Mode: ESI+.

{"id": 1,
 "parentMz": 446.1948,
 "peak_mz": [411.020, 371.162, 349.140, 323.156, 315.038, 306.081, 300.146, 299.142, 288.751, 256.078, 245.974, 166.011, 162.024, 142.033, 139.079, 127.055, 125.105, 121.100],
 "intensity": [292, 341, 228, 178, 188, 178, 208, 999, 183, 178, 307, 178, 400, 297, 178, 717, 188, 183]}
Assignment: Neutral losses: C2H5NO2 to 371.162. Small ions: 127.055 C10H7+. RT 4.7 min.

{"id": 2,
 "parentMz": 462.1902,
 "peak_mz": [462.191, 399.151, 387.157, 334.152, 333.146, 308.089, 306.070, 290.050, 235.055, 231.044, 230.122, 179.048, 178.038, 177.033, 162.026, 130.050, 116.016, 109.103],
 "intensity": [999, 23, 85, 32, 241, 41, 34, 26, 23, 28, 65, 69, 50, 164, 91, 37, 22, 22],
 "ann": ["C19H32N3O8S+ (precursor)", "", "C17H27N2O6S+ (loss of C2H5NO2)", "", "C14H25N2O5S+", "C10H18N3O6S+", "", "", "", "", "", "", "", "", "", "C5H8NO3+", "C4H6NOS+", ""]}
Assignment: Ion C19H32N3O8S+, likely [M+H]+ of C19H31N3O8S; structure open. Class: Carboxylic acids and derivatives. A better scan would help confirm this. RT 4.8 min.

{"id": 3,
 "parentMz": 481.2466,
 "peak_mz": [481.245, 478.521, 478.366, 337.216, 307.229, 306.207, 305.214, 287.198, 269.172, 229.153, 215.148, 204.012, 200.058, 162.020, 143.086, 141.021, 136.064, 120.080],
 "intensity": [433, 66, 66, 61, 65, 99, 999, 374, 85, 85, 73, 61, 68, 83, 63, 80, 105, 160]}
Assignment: Neutral losses: C6H8O6 to 305.214. Small ions: 143.086 C11H11+, 120.080 C8H10N+. Commonly read as 120.080 (phenylalanine immonium), though other structures fit. RT 4.8 min.

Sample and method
Species: Mus musculus
Mass spectrometer: maXis
Health: autism spectrum disorder model
Project: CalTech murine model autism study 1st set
